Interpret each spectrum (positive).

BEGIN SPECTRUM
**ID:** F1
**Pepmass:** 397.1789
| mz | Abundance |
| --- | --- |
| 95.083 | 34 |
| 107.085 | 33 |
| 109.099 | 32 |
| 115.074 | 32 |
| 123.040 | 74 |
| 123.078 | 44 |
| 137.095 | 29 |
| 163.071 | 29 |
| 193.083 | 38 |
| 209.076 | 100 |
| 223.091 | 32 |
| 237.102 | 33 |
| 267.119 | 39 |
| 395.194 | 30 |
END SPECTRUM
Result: No confident formula. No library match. Retention time: 7.9 min.

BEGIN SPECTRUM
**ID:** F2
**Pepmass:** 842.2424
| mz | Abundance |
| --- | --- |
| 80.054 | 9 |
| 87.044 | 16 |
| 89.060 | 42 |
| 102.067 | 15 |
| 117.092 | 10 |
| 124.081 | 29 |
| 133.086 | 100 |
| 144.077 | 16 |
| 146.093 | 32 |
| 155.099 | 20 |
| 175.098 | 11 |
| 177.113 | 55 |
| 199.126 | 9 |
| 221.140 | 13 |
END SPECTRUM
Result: Small ions: 89.060 C4H9O2+, 87.044 C4H7O2+. Often a marker: 89.060 (polyethylene glycol unit); isomers are possible. No confident formula. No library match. Retention time: 5.5 min.

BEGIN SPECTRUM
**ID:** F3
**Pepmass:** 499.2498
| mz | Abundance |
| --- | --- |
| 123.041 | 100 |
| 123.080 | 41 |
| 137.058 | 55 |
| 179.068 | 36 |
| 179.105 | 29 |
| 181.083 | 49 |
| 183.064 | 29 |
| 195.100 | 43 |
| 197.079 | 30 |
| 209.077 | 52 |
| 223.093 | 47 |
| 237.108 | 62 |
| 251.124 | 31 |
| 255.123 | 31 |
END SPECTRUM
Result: Ranked ion formulas (unconfirmed): C23H40NaO10+ (100% of fragment height). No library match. Retention time: 9.1 min.

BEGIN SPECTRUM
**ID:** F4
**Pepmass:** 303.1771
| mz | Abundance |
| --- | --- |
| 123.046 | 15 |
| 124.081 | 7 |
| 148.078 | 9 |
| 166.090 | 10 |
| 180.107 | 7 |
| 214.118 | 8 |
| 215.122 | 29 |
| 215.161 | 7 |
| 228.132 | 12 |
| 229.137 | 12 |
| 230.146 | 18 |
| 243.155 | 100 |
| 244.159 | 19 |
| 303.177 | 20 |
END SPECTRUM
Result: Ion formula probably C11H23N6O4+. This spectrum alone may not be enough to confirm it. Retention time: 5.3 min.
Annotated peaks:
- 303.177 = C11H23N6O4+ precursor
- 243.155 = C9H19N6O2+ (loss of C2H4O2)
- 215.161 = C8H19N6O+ (loss of C3H4O3)
- 214.118 = C9H16N3O3+ (loss of C2H7N3O)

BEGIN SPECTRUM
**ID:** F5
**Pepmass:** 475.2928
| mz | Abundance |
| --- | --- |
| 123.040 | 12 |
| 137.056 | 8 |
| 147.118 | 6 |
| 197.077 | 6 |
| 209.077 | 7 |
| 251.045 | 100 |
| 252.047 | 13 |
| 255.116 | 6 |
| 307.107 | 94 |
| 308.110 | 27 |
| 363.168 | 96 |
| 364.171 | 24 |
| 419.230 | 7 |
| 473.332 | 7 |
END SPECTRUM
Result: [M+H]+ of C28H43O4P; best candidate, uncertain: bis(2,4-ditert-butylphenyl) hydrogen phosphate, CC(C)(C)c1ccc(OP(=O)(O)Oc2ccc(C(C)(C)C)cc2C(C)(C)C)c(C(C)(C)C)c1. Likely class: Organic phosphoric acids and derivatives. Retention time: 8.4 min.
Structure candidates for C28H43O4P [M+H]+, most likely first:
- bis(2,4-ditert-butylphenyl) hydrogen phosphate, CC(C)(C)c1ccc(OP(=O)(O)Oc2ccc(C(C)(C)C)cc2C(C)(C)C)c(C(C)(C)C)c1 (0.54)
- not listed (0.46)
Annotated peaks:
- 419.230 = C24H36O4P+ (loss of C4H8)
- 363.168 = C20H28O4P+
- 307.107 = C16H20O4P+
- 251.045 = C12H12O4P+
- 147.118 = C11H15+

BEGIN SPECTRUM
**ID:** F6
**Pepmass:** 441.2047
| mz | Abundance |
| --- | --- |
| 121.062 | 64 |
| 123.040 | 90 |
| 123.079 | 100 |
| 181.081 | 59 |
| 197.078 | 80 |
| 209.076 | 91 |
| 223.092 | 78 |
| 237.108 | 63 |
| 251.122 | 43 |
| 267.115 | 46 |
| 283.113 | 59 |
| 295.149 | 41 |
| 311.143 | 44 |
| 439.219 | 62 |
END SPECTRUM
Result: No confident formula. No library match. Retention time: 7.6 min.

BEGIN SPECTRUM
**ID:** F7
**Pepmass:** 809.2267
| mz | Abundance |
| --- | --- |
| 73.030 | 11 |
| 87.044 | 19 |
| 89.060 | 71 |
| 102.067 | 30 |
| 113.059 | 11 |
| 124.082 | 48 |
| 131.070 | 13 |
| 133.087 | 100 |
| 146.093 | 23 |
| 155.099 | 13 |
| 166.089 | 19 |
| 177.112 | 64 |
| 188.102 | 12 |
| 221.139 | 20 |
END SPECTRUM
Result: Small ions: 89.060 C4H9O2+, 87.044 C4H7O2+, 73.030 C3H5O2+. Often a marker: 89.060 (polyethylene glycol unit); isomers are possible. No confident formula. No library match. Retention time: 5.4 min.

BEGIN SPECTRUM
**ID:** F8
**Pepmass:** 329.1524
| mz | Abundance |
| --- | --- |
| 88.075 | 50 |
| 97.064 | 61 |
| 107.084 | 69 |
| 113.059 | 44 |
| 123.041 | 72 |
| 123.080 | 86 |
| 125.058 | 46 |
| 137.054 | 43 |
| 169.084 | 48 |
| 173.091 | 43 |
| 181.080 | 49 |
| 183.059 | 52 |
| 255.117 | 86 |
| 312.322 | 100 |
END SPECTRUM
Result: Small ions: 88.075 C4H10NO+. No confident formula. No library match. Retention time: 7.1 min.

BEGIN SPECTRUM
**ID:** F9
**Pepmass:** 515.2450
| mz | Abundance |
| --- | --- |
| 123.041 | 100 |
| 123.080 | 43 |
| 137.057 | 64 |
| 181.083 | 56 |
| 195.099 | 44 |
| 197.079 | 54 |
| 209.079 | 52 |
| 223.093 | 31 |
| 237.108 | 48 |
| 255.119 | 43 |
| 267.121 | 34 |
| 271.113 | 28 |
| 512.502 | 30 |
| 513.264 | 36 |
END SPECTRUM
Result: Ion formula probably C21H35N6O9+. This spectrum alone may not be enough to confirm it. Retention time: 9.5 min.

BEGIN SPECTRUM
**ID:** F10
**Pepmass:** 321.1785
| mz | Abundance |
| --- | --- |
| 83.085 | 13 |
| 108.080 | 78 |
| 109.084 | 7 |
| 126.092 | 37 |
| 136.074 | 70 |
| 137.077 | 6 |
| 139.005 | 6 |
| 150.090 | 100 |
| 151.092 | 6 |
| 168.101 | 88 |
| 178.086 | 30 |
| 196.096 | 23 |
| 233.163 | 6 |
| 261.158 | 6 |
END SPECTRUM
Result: Likely formula C17H24N2O4 ([M+H]+, ion C17H25N2O4+). Retention time: 4.4 min.
Annotated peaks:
- 261.158 = C15H21N2O2+ (loss of C2H4O2)
- 233.163 = C14H21N2O+ (loss of C3H4O3)
- 196.096 = C10H14NO3+
- 178.086 = C10H12NO2+
- 168.101 = C9H14NO2+
- 150.090 = C9H12NO+
- 136.074 = C8H10NO+
- 126.092 = C7H12NO+
- 108.080 = C7H10N+
- 83.085 = C6H11+

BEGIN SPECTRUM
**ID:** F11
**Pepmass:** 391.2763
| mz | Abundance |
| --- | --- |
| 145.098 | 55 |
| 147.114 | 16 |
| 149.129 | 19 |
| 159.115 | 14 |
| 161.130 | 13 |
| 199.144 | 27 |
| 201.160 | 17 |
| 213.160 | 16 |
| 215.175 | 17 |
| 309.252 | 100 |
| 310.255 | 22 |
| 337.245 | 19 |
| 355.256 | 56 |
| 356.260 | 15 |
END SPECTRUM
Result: Mass differences fit 2 H2O to 355.256, 3 H2O to 337.245. No confident formula. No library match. Retention time: 6.1 min.

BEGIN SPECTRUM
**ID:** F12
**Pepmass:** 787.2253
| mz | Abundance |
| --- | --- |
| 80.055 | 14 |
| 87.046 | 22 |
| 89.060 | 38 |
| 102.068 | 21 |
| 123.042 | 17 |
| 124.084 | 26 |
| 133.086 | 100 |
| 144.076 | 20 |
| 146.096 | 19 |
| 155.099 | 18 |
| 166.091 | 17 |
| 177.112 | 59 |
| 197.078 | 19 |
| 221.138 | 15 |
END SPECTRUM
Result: Small ions: 89.060 C4H9O2+, 87.046 C4H7O2+. Often a marker: 89.060 (polyethylene glycol unit); isomers are possible. No confident formula. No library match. Retention time: 5.4 min.

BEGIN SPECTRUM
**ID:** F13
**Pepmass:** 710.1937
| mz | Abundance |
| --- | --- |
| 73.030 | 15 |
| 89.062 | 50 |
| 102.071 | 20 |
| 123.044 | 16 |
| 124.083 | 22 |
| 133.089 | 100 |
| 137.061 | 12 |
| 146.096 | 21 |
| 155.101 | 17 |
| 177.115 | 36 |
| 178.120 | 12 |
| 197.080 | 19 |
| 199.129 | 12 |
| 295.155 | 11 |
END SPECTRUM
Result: Small ions: 73.030 C3H5O2+. No confident formula. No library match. Retention time: 5.3 min.

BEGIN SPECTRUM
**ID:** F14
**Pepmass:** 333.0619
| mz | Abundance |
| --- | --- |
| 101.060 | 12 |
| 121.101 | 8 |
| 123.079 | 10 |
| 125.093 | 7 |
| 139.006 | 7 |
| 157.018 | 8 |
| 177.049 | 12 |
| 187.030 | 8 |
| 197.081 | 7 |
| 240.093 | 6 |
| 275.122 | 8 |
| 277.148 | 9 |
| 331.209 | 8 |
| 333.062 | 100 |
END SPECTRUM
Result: Likely Sulfadimethoxine, COc1cc(NS(=O)(=O)c2ccc(N)cc2)nc(OC)n1 or a close isomer (C12H14N4O4S, [M+Na]+). Another ion of the same compound would help confirm this. Retention time: 4.3 min.
Annotated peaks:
- 333.062 = C12H14N4NaO4S+ precursor
- 177.049 = C9H9N2S+
- 157.018 = C4H5N4OS+
- 121.101 = C9H13+
- 101.060 = C5H9O2+

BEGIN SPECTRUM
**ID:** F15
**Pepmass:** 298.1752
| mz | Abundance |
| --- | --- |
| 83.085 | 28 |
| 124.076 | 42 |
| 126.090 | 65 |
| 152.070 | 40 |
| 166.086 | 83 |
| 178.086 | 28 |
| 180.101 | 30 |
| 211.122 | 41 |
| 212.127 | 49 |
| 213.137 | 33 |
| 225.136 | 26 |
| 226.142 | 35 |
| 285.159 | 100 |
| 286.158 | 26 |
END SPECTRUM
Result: Small ions: 83.085 C6H11+. No confident formula. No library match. Retention time: 4.7 min.

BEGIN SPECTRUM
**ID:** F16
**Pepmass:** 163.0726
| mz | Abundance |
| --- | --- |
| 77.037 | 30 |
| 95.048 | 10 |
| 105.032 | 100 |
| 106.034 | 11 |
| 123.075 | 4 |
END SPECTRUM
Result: No confident formula. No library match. Retention time: 5.0 min.

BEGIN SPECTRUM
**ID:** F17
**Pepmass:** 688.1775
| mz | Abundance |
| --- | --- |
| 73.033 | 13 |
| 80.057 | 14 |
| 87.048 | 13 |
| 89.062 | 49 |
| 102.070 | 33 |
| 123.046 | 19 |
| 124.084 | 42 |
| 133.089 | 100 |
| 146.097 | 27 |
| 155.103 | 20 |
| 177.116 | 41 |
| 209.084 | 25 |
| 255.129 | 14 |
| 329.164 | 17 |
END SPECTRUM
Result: No confident formula. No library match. Retention time: 5.3 min.

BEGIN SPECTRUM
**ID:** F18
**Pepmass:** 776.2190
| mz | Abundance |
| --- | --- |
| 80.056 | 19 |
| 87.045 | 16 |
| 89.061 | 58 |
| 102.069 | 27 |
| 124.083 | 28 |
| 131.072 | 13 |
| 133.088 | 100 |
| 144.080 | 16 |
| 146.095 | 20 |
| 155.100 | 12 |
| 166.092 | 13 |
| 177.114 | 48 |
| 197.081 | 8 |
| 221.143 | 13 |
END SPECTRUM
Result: Small ions: 89.061 C4H9O2+, 87.045 C4H7O2+. Often a marker: 89.061 (polyethylene glycol unit); isomers are possible. No confident formula. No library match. Retention time: 5.4 min.

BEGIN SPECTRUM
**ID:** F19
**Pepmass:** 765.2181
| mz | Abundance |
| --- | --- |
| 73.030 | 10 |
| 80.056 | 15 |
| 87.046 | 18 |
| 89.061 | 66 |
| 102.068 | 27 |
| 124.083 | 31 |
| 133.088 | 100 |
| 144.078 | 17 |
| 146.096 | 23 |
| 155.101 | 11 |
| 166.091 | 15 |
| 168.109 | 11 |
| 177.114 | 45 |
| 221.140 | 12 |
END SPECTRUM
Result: Small ions: 89.061 C4H9O2+, 87.046 C4H7O2+. Often a marker: 89.061 (polyethylene glycol unit); isomers are possible. No confident formula. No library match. Retention time: 5.4 min.

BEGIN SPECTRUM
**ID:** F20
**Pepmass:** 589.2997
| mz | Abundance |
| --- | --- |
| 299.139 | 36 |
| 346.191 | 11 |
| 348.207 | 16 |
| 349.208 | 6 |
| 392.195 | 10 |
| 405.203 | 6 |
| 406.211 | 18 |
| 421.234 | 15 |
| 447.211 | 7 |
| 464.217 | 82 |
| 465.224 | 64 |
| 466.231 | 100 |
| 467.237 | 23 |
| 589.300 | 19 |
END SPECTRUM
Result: Likely formula C33H40N4O6 ([M+H]+, ion C33H41N4O6+). Likely class: Tetrapyrroles and derivatives. Retention time: 5.1 min.
Structure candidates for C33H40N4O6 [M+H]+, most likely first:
- CC=C1C(=CC2=NC(=Cc3[nH]c(CC4NC(=O)C(CC)=C4C)c(C)c3CCC(=O)O)C(CCC(=O)O)=C2C)NC(=O)C1C (in silico) (0.13)
- not listed (0.87)
Annotated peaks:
- 589.300 = C33H41N4O6+ precursor
- 466.231 = C26H32N3O5+
- 465.224 = C28H33O6+
- 464.217 = C26H30N3O5+
- 447.211 = C30H27N2O2+
- 406.211 = C24H28N3O3+
- 392.195 = C23H26N3O3+
- 348.207 = C22H26N3O+
- 346.191 = C22H24N3O+
- 299.139 = C17H19N2O3+

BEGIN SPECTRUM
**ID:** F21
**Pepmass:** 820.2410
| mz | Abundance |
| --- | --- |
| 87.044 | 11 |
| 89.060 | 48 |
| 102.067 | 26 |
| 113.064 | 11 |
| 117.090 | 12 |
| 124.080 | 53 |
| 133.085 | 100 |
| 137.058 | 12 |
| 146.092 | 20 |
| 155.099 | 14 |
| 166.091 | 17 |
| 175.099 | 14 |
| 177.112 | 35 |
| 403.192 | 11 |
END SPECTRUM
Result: Small ions: 89.060 C4H9O2+, 87.044 C4H7O2+. Often a marker: 89.060 (polyethylene glycol unit); isomers are possible. No confident formula. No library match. Retention time: 5.4 min.

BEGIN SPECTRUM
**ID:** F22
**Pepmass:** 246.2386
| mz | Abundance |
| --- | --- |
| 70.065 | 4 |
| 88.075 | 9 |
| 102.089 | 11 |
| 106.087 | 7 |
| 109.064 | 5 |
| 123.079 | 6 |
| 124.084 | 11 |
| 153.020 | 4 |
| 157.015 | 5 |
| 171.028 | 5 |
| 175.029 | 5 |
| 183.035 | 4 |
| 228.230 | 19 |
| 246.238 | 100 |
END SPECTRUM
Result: Mass differences fit H2O to 228.230. No confident formula. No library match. Retention time: 5.1 min.

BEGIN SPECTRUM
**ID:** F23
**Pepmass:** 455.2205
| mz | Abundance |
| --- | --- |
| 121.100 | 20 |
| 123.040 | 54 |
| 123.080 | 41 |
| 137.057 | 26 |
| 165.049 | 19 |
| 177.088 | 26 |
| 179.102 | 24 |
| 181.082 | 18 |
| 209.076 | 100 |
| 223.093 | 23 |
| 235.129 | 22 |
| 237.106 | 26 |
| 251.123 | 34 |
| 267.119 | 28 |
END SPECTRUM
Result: Likely formula C21H36O9 ([M+Na]+, ion C21H36NaO9+). This scan alone may not settle the call. Retention time: 8.0 min.
Annotated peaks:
- 251.123 = C12H20NaO4+
- 223.093 = C10H16NaO4+
- 177.088 = C9H14NaO2+

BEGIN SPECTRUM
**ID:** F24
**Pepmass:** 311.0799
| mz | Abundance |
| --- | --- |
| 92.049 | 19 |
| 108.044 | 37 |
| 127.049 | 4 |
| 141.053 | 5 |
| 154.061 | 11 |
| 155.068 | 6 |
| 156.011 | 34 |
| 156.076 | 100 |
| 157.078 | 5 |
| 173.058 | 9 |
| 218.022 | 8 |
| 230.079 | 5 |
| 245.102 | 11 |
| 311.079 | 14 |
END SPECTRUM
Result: [M+H]+ of C12H14N4O4S, probably Sulfadimethoxine, COc1cc(NS(=O)(=O)c2ccc(N)cc2)nc(OC)n1. Likely class: Benzene and substituted derivatives. Retention time: 4.4 min.
Structure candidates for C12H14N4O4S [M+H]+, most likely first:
- Sulfadimethoxine, COc1cc(NS(=O)(=O)c2ccc(N)cc2)nc(OC)n1 (0.79)
- sulphamoprine, COc1cc(OC)nc(NS(=O)(=O)c2ccc(N)cc2)n1 (0.09)
- Sulfadoxine, COc1ncnc(NS(=O)(=O)c2ccc(N)cc2)c1OC (0.05)
- not listed (0.07)
Annotated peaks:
- 311.079 = C12H15N4O4S+ precursor
- 245.102 = C12H13N4O2+ (loss of H2O2S)
- 218.022 = C6H8N3O4S+ (piece *S(=O)(=O)Nc1cc(OC)nc(OC)n1)
- 156.076 = C6H10N3O2+ (piece *Nc1cc(OC)nc(OC)n1)
- 156.011 = C6H6NO2S+ (piece *S(=O)(=O)c1ccc(N)cc1)
- 154.061 = C6H8N3O2+ (piece *Nc1cc(OC)nc(OC)n1)
- 108.044 = C6H6NO+
- 92.049 = C6H6N+ (piece *c1ccc(N)cc1)

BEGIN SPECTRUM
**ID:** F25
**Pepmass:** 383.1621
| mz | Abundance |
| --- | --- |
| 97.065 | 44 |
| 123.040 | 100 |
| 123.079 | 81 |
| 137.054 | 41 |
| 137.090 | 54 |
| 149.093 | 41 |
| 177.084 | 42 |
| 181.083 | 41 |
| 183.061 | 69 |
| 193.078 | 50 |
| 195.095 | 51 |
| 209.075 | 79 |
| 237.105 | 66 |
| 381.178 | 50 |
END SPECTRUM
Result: No confident formula. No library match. Retention time: 7.3 min.

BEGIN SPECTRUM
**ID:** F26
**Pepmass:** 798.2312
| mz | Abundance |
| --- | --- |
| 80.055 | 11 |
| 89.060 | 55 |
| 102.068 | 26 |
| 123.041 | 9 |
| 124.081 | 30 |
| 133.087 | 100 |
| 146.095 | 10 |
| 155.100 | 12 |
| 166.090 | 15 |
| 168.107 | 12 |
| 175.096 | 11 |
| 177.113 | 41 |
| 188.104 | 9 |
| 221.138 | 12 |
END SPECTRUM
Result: Small ions: 89.060 C4H9O2+. Often a marker: 89.060 (polyethylene glycol unit); isomers are possible. No confident formula. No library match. Retention time: 5.4 min.

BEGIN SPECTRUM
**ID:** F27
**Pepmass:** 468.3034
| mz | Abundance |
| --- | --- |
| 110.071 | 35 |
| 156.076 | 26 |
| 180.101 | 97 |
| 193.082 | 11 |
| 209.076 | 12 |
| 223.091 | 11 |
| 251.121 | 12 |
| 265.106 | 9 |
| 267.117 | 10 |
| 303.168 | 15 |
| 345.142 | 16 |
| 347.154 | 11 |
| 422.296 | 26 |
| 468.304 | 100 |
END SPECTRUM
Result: Likely formula C24H41N3O6 ([M+H]+, ion C24H42N3O6+). This scan alone may not settle the call. Retention time: 4.6 min.
Annotated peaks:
- 468.304 = C24H42N3O6+ precursor
- 265.106 = C14H17O5+
- 223.091 = C7H15N2O6+
- 180.101 = C10H14NO2+
- 156.076 = C6H10N3O2+
- 110.071 = C5H8N3+

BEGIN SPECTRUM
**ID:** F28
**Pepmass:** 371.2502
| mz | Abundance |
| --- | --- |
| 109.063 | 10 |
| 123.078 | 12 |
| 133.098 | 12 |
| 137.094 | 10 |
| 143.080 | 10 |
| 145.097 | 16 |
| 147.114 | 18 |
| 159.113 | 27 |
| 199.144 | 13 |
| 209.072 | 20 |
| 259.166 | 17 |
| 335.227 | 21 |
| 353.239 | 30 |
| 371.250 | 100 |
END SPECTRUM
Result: Mass differences fit H2O to 353.239, 2 H2O to 335.227. No confident formula. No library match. Retention time: 5.7 min.

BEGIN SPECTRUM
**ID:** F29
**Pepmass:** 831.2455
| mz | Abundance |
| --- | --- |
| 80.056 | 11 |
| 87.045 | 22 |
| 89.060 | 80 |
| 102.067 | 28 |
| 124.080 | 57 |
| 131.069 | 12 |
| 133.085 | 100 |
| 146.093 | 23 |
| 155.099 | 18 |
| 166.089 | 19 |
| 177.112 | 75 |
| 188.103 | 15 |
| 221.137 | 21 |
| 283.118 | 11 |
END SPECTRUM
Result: Small ions: 89.060 C4H9O2+, 87.045 C4H7O2+. Often a marker: 89.060 (polyethylene glycol unit); isomers are possible. No confident formula. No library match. Retention time: 5.4 min.

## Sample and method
Organism or sample type: Homo sapiens
MS platform: maXis
Study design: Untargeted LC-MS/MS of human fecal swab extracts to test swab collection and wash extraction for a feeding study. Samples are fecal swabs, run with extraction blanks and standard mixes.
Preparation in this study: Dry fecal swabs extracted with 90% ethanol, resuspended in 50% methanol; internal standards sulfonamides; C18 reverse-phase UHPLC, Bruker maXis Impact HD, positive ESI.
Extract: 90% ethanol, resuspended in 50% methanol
Material: feces (swab extract)
Method: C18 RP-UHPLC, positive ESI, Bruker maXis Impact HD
Project: feeding study
